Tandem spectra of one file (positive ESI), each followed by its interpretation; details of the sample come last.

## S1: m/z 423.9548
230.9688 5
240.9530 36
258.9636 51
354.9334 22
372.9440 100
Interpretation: Reads as inorganic or metal-containing ion. RT = 0.6 min

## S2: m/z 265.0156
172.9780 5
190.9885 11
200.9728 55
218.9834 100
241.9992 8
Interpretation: Reads as metal adduct ion. RT = 0.6 min

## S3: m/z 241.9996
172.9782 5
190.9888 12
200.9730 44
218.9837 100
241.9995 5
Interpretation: Reads as inorganic or metal-containing ion. RT = 0.6 min

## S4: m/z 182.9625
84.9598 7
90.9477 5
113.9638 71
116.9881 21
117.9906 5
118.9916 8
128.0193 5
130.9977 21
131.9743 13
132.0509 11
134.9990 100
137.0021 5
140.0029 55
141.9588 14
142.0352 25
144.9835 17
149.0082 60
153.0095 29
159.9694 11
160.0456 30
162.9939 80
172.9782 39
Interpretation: Reads as inorganic or metal-containing ion. This scan alone may not settle the call. RT = 0.6 min

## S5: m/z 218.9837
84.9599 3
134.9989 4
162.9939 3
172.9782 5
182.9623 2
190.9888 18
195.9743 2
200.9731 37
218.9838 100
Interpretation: Reads as inorganic or metal-containing ion. This scan alone may not settle the call. RT = 0.6 min

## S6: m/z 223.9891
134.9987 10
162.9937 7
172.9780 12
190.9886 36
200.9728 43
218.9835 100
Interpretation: Reads as metal adduct ion. RT = 0.6 min

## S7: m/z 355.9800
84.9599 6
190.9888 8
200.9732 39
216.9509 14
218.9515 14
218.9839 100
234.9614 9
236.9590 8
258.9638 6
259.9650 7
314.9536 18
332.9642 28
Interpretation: Reads as inorganic or metal-containing ion. RT = 0.6 min

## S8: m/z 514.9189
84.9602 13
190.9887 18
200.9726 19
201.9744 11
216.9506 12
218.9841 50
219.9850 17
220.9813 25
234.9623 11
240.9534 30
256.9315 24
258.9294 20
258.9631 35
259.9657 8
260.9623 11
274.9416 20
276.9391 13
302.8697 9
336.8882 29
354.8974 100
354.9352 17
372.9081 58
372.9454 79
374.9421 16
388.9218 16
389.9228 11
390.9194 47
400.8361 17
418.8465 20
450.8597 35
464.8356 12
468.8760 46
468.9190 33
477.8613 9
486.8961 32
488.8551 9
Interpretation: Reads as inorganic or metal-containing ion. RT = 0.6 min

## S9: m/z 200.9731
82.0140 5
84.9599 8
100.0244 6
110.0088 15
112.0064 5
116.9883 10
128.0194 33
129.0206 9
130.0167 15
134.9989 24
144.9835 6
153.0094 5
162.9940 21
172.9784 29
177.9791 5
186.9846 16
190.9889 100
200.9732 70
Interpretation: Reads as calcium adduct ion (CaC8H3NO3+). This scan alone may not settle the call. RT = 0.6 min

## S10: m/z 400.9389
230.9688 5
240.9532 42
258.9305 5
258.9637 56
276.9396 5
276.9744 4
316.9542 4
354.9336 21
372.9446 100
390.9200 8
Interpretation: Reads as inorganic or metal-containing ion. RT = 0.6 min

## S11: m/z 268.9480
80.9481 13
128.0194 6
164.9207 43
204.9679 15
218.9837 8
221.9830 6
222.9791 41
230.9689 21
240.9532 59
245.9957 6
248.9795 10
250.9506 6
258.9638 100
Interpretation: Reads as inorganic or metal-containing ion. RT = 0.6 min

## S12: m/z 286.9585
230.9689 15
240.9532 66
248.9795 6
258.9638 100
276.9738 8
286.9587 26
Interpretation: Reads as inorganic or metal-containing ion. RT = 0.6 min

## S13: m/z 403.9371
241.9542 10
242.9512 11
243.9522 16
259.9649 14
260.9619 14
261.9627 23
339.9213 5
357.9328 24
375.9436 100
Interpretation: Reads as inorganic or metal-containing ion. RT = 0.6 min

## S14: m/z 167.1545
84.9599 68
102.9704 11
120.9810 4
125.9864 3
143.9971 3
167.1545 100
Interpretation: Best ion formula, uncertain: C10H19N2+. This spectrum alone may not be enough to confirm it. RT = 0.5 min

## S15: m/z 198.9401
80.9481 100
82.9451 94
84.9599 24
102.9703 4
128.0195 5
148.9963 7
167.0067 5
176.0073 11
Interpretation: Reads as inorganic or metal-containing ion. RT = 0.6 min

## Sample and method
Source given for the study: Ocean Environmental Samples
MS platform: Q Exactive
Study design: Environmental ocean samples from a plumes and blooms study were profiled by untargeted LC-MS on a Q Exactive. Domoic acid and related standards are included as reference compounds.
Sample: method: Q Exactive LC-MS
Study: 220420 PlumesBlooms EnvMetabOrbi
Accession: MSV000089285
